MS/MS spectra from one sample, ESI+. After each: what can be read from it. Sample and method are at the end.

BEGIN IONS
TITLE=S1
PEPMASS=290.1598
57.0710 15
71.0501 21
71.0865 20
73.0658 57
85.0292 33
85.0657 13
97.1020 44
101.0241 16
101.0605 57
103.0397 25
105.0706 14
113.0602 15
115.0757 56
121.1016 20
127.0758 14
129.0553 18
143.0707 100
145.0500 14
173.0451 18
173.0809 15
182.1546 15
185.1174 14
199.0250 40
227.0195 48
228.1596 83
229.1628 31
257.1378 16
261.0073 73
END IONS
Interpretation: Ion formula probably C13H24NO6+. RT = 8.1 min.
Assigned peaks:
  57.0710: C4H9+
  71.0501: C4H7O+
  71.0865: C5H11+
  73.0658: C4H9O+
  85.0292: C4H5O2+
  85.0657: C5H9O+
  97.1020: C7H13+
  101.0241: C4H5O3+
  101.0605: C5H9O2+
  103.0397: C4H7O3+
  105.0706: C8H9+
  113.0602: C6H9O2+
  115.0757: C6H11O2+
  121.1016: C9H13+
  127.0758: C7H11O2+
  129.0553: C6H9O3+
  145.0500: C6H9O4+
  173.0451: C7H9O5+
  173.0809: C8H13O4+
  182.1546: C11H20NO+
  185.1174: C10H17O3+
  228.1596: C12H22NO3+ (loss of CH2O3)

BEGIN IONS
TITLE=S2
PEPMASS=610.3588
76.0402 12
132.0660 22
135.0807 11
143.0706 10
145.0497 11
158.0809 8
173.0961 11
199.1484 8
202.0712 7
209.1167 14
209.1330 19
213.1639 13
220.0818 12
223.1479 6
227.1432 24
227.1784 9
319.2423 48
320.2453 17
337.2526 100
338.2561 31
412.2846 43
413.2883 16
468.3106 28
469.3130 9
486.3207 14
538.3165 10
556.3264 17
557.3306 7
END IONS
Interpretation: Formula candidates: C32H52NO10+ (score 0.68, explains 91%). Under C32H52NO10+: fragment formulas: 538.3165 C32H44NO6+, 468.3106 C29H42NO4+, 412.2846 C26H38NO3+, 337.2526 C24H33O+, 319.2423 C24H31+, 227.1432 C16H19O+, 220.0818 C8H14NO6+, 213.1639 C16H21+, 209.1330 C16H17+, 202.0712 C8H12NO5+, 199.1484 C15H19+, 173.0961 C12H13O+, 158.0809 C7H12NO3+, 145.0497 C6H9O4+, 135.0807 C9H11O+. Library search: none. RT = 8.1 min

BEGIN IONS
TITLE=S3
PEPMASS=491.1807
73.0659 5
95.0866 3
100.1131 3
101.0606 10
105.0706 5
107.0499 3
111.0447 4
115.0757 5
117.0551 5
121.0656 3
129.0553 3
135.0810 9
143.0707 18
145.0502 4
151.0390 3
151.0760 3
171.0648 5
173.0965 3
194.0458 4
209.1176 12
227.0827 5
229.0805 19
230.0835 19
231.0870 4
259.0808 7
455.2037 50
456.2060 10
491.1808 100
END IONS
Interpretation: By mass alone: 145.0502 C6H9O4+, 135.0810 C9H11O+, 129.0553 C6H9O3+, 121.0656 C8H9O+, 117.0551 C5H9O3+, 115.0757 C6H11O2+, 111.0447 C6H7O2+, 107.0499 C7H7O+, 105.0706 C8H9+, 101.0606 C5H9O2+, 100.1131 C6H14N+, 95.0866 C7H11+. No confident formula. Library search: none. RT = 8.1 min

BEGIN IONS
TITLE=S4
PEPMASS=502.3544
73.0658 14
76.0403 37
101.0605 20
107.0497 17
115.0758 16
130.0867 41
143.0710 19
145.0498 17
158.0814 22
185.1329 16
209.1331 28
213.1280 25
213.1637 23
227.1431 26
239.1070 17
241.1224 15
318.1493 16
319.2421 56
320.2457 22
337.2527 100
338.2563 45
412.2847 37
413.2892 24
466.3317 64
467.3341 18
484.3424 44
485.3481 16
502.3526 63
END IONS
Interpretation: Formula candidates: C30H48NO5+ (score 0.64, explains 79%). Under C30H48NO5+: main product ions: 484.3424 C30H46NO4+, 466.3317 C30H44NO3+, 412.2847 C26H38NO3+, 337.2527 C24H33O+, 241.1224 C16H17O2+, 239.1070 C16H15O2+, 227.1431 C16H19O+, 213.1637 C16H21+, 213.1280 C15H17O+, 209.1331 C16H17+, 185.1329 C14H17+, 158.0814 C7H12NO3+, 145.0498 C6H9O4+, 130.0867 C6H12NO2+, 115.0758 C6H11O2+, 107.0497 C7H7O+, 101.0605 C5H9O2+, 76.0403 C2H6NO2+, 73.0658 C4H9O+. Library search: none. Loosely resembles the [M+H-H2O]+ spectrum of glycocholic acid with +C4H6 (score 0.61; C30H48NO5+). RT = 8.1 min

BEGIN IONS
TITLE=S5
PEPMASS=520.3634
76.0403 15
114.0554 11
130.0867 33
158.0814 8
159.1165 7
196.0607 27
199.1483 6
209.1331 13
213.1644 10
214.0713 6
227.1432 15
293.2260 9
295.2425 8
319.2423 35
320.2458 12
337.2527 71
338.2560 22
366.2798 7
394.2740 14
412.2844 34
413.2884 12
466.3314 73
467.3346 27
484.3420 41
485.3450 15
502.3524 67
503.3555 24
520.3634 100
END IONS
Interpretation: Ion formula probably C30H50NO6+. Another ion of the same compound would help confirm this. RT = 8.1 min.
Assigned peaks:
  76.0403: C2H6NO2+
  114.0554: C5H8NO2+
  130.0867: C6H12NO2+
  158.0814: C7H12NO3+
  159.1165: C12H15+
  196.0607: C9H10NO4+
  199.1483: C15H19+
  209.1331: C16H17+
  213.1644: C16H21+
  214.0713: C9H12NO5+
  227.1432: C16H19O+
  295.2425: C22H31+
  394.2740: C23H38O5+•
  412.2844: C23H40O6+•
  466.3314: C30H44NO3+ (loss of 3 H2O)
  484.3420: C30H46NO4+ (loss of 2 H2O)
  502.3524: C30H48NO5+ (loss of H2O)
  520.3634: C30H50NO6+ precursor

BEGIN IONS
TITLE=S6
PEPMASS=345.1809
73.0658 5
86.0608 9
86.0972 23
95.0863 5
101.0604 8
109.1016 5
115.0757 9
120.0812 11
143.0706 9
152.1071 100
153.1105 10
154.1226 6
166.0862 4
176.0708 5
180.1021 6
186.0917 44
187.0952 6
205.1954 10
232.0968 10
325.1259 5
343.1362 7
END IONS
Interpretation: Likely formula C19H24N2O4 ([M+H]+, ion C19H25N2O4+). Class: Carboxylic acids and derivatives. RT = 8.1 min.
Assigned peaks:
  73.0658: C4H9O+
  86.0608: C4H8NO+
  86.0972: C5H12N+
  95.0863: C7H11+
  101.0604: C5H9O2+
  109.1016: C8H13+
  115.0757: C6H11O2+
  120.0812: C8H10N+
  152.1071: C9H14NO+
  154.1226: C9H16NO+
  166.0862: C9H12NO2+
  176.0708: C10H10NO2+
  180.1021: C10H14NO2+
  186.0917: C12H12NO+
  232.0968: C13H14NO3+

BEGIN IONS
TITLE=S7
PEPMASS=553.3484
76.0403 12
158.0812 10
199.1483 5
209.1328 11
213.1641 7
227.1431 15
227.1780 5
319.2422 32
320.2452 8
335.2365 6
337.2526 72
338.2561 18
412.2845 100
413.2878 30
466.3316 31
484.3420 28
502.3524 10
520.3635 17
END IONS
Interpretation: Ion formula probably C29H49N2O8+. RT = 8.1 min.
Assigned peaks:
  76.0403: C2H6NO2+
  158.0812: C7H12NO3+
  199.1483: C15H19+
  209.1328: C16H17+
  213.1641: C16H21+
  227.1431: C16H19O+
  412.2845: C26H38NO3+
  466.3316: C27H46O6+•
  484.3420: C27H48O7+•

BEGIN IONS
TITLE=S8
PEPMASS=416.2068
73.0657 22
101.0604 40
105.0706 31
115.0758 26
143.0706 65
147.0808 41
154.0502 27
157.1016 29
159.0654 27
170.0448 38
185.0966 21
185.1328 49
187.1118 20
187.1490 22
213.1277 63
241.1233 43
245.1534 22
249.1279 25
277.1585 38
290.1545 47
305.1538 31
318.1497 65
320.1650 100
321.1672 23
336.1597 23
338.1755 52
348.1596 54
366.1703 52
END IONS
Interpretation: Tentatively CC=C(C=C(C)C=C(C)C=CC=C(C)C(=O)C1C(=O)NC2(O)CCOC12)C(=O)OC or a related isomer (C23H29NO6, [M+H]+). RT = 8.1 min.
Ranked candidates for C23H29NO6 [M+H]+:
  CC=C(C=C(C)C=C(C)C=CC=C(C)C(=O)C1C(=O)NC2(O)CCOC12)C(=O)OC (0.21)
  not listed (0.79)
Assigned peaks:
  73.0657: C4H9O+
  101.0604: C5H9O2+
  105.0706: C8H9+
  115.0758: C6H11O2+
  147.0808: C10H11O+
  154.0502: C7H8NO3+
  157.1016: C12H13+
  159.0654: C7H11O4+
  170.0448: C7H8NO4+
  185.0966: C13H13O+
  185.1328: C14H17+
  187.1118: C13H15O+
  187.1490: C14H19+
  213.1277: C15H17O+
  241.1233: C16H17O2+
  245.1534: C16H21O2+
  249.1279: C18H17O+
  277.1585: C20H21O+
  290.1545: C20H20NO+
  305.1538: C21H21O2+
  318.1497: C21H20NO2+ (loss of C2H10O4)
  320.1650: C21H22NO2+ (loss of C2H8O4)
  336.1597: C21H22NO3+ (loss of C2H8O3)
  338.1755: C21H24NO3+ (loss of C2H6O3)
  348.1596: C22H22NO3+ (loss of CH8O3)
  366.1703: C22H24NO4+ (loss of CH6O2)

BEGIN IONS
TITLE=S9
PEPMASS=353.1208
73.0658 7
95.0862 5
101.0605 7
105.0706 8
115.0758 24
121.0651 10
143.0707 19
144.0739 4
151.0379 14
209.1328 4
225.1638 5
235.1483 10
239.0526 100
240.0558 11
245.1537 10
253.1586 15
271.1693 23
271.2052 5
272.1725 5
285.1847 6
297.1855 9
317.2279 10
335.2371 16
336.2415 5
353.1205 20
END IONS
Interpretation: By mass alone: 121.0651 C8H9O+, 115.0758 C6H11O2+, 105.0706 C8H9+, 101.0605 C5H9O2+. Formula candidates: C21H21O3S+ (score 0.43, explains 56%). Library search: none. RT = 8.1 min

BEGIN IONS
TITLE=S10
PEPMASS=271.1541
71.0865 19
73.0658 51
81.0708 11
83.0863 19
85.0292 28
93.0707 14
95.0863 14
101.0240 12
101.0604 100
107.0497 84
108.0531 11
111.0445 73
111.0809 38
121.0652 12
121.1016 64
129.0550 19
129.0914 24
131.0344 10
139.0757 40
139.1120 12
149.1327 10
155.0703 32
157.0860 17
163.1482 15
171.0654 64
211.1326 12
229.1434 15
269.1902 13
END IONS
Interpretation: Ion formula probably C14H23O5+. RT = 8.1 min.
Assigned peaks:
  71.0865: C5H11+
  73.0658: C4H9O+
  81.0708: C6H9+
  83.0863: C6H11+
  85.0292: C4H5O2+
  93.0707: C7H9+
  95.0863: C7H11+
  101.0240: C4H5O3+
  101.0604: C5H9O2+
  107.0497: C7H7O+
  111.0445: C6H7O2+
  111.0809: C7H11O+
  121.0652: C8H9O+
  121.1016: C9H13+
  129.0550: C6H9O3+
  129.0914: C7H13O2+
  131.0344: C5H7O4+
  139.0757: C8H11O2+
  139.1120: C9H15O+
  149.1327: C11H17+
  155.0703: C8H11O3+
  157.0860: C8H13O3+
  163.1482: C12H19+
  171.0654: C8H11O4+
  229.1434: C12H21O4+ (loss of C2H2O)

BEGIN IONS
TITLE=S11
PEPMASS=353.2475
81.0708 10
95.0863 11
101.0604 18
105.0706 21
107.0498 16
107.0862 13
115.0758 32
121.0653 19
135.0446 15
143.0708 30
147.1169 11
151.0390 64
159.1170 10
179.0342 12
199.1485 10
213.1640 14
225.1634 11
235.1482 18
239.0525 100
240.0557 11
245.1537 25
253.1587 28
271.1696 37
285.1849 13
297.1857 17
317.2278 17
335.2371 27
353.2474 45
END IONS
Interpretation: Ion formula probably C24H33O2+. A better scan would help confirm this. RT = 8.1 min.
Assigned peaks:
  81.0708: C6H9+
  95.0863: C7H11+
  101.0604: C5H9O2+
  105.0706: C8H9+
  107.0498: C7H7O+
  107.0862: C8H11+
  115.0758: C6H11O2+
  121.0653: C8H9O+
  135.0446: C8H7O2+
  147.1169: C11H15+
  159.1170: C12H15+
  199.1485: C15H19+
  213.1640: C16H21+
  235.1482: C18H19+
  245.1537: C16H21O2+
  253.1587: C18H21O+
  271.1696: C18H23O2+ (loss of C6H10)
  285.1849: C19H25O2+ (loss of C5H8)
  297.1857: C20H25O2+ (loss of C4H8)
  317.2278: C24H29+ (loss of 2 H2O)
  335.2371: C24H31O+ (loss of H2O)
  353.2474: C24H33O2+ precursor

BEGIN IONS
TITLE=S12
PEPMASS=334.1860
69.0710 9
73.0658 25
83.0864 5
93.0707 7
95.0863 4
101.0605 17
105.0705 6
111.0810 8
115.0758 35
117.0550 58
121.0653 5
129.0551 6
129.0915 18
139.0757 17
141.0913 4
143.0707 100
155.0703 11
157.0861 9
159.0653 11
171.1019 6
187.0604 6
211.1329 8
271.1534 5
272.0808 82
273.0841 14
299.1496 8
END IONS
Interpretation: Ion formula probably C15H28NO7+. RT = 8.1 min.
Assigned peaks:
  69.0710: C5H9+
  73.0658: C4H9O+
  83.0864: C6H11+
  93.0707: C7H9+
  95.0863: C7H11+
  101.0605: C5H9O2+
  105.0705: C8H9+
  111.0810: C7H11O+
  115.0758: C6H11O2+
  117.0550: C5H9O3+
  121.0653: C8H9O+
  129.0551: C6H9O3+
  129.0915: C7H13O2+
  139.0757: C8H11O2+
  141.0913: C8H13O2+
  155.0703: C8H11O3+
  157.0861: C8H13O3+
  159.0653: C7H11O4+
  171.1019: C9H15O3+
  187.0604: C8H11O5+
  211.1329: C12H19O3+
  299.1496: C15H23O6+ (loss of H2O + NH3)

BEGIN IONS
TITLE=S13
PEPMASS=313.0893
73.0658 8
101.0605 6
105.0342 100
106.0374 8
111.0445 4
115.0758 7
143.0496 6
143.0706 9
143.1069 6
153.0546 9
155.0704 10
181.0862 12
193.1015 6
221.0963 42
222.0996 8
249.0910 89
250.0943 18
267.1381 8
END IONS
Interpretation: By mass alone: 143.1069 C8H15O2+, 115.0758 C6H11O2+, 101.0605 C5H9O2+. Formula candidates: C18H17O3S+ (score 0.31, explains 76%). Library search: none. RT = 8.1 min

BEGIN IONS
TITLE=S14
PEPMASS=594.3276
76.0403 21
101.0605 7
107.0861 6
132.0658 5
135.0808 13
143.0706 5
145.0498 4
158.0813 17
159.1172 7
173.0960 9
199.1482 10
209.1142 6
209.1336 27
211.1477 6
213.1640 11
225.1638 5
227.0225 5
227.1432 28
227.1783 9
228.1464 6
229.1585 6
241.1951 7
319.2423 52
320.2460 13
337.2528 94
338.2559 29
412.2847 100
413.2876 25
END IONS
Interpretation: By mass alone: 159.1172 C12H15+, 135.0808 C9H11O+, 107.0861 C8H11+, 101.0605 C5H9O2+. No confident formula. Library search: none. RT = 8.1 min

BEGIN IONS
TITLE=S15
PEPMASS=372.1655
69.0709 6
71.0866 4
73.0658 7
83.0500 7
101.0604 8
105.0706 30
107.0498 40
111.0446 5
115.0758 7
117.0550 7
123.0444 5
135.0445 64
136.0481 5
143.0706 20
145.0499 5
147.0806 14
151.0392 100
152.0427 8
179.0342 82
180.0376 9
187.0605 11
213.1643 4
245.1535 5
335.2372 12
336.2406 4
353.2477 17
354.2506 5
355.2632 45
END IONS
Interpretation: Formula candidates: C17H26NO8+ (score 0.70, explains 72%). The first would be C17H22O8 as [M+NH4]+. Under C17H26NO8+: fragment formulas: 245.1535 C16H21O2+, 213.1643 C16H21+, 187.0605 C8H11O5+, 179.0342 C9H7O4+, 151.0392 C8H7O3+, 147.0806 C10H11O+, 145.0499 C6H9O4+, 135.0445 C8H7O2+, 123.0444 C7H7O2+, 117.0550 C5H9O3+, 115.0758 C6H11O2+, 111.0446 C6H7O2+, 107.0498 C7H7O+, 105.0706 C8H9+, 101.0604 C5H9O2+, 83.0500 C5H7O+, 73.0658 C4H9O+, 71.0866 C5H11+, 69.0709 C5H9+. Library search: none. RT = 8.1 min

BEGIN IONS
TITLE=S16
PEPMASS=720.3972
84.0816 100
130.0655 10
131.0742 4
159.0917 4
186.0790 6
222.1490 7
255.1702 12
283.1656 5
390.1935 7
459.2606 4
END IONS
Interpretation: By mass alone: 130.0655 C9H8N+, 84.0816 C5H10N+. Often a marker: 84.0816 (lysine or pipecolate immonium); isomers are possible. No confident formula. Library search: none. RT = 8.1 min

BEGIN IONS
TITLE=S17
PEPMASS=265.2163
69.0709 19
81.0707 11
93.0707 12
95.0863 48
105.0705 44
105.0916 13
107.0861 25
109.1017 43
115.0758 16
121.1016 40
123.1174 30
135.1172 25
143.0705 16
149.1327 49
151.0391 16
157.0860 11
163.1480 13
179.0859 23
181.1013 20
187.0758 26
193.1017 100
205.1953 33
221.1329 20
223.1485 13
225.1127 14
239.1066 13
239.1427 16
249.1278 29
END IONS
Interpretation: The ion is C17H29O2+. RT = 8.1 min.
Ranked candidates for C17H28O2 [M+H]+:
  3,7,11-Trimethyl-2,6,10-dodecatrienyl acetate, CC(=O)OCC=C(C)CCC=C(C)CCC=C(C)C (0.24)
  Cedryl acetate, CC(=O)OC1(C)CCC23CC1C(C)(C)C2CCC3C (0.17)
  (3,5,10,10-tetramethylspiro[5.5]undec-2-en-11-yl) acetate, CC(=O)OC1C(C)(C)CCCC12CC=C(C)CC2C (0.14)
  not listed (0.45)
Assigned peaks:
  69.0709: C5H9+
  81.0707: C6H9+
  93.0707: C7H9+
  95.0863: C7H11+
  105.0705: C8H9+
  105.0916: C5H13O2+
  107.0861: C8H11+
  109.1017: C8H13+
  115.0758: C6H11O2+
  121.1016: C9H13+
  123.1174: C9H15+
  135.1172: C10H15+
  149.1327: C11H17+
  163.1480: C12H19+
  205.1953: C15H25+ (loss of C2H4O2)

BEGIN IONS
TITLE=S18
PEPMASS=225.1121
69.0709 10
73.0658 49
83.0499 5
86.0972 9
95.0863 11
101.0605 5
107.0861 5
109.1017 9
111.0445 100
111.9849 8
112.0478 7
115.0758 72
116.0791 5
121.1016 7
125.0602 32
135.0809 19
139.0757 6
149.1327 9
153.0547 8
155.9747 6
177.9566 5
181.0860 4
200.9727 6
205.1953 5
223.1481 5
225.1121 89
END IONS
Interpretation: Likely formula C12H16O4 ([M+H]+, ion C12H17O4+). RT = 8.1 min.
Assigned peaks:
  69.0709: C5H9+
  73.0658: C4H9O+
  83.0499: C5H7O+
  95.0863: C7H11+
  101.0605: C5H9O2+
  107.0861: C8H11+
  109.1017: C8H13+
  111.0445: C6H7O2+
  115.0758: C6H11O2+
  121.1016: C9H13+
  125.0602: C7H9O2+
  135.0809: C9H11O+ (loss of C3H6O3)
  139.0757: C8H11O2+ (loss of C4H6O2)
  153.0547: C8H9O3+ (loss of C4H8O)
  181.0860: C10H13O3+ (loss of C2H4O)
  225.1121: C12H17O4+ precursor

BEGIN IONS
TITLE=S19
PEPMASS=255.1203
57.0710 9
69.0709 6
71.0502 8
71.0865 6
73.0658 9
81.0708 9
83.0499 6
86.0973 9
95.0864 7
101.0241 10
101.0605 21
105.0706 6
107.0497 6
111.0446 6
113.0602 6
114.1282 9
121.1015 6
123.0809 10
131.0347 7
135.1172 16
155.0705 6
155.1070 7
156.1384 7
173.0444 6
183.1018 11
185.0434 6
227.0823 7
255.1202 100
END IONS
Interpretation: By mass alone: 155.1070 C9H15O2+, 113.0602 C6H9O2+, 105.0706 C8H9+, 101.0605 C5H9O2+, 101.0241 C4H5O3+, 95.0864 C7H11+, 83.0499 C5H7O+, 81.0708 C6H9+. No confident formula. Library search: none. RT = 8.1 min

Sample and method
Organism: Fusarium fujikuroi
Acquired on: Q Exactive
Treatment: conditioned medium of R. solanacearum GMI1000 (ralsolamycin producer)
Material: culture extract
Medium: high-nitrogen ICI medium (60 mM NH4NO3)
Data set: Fusarium
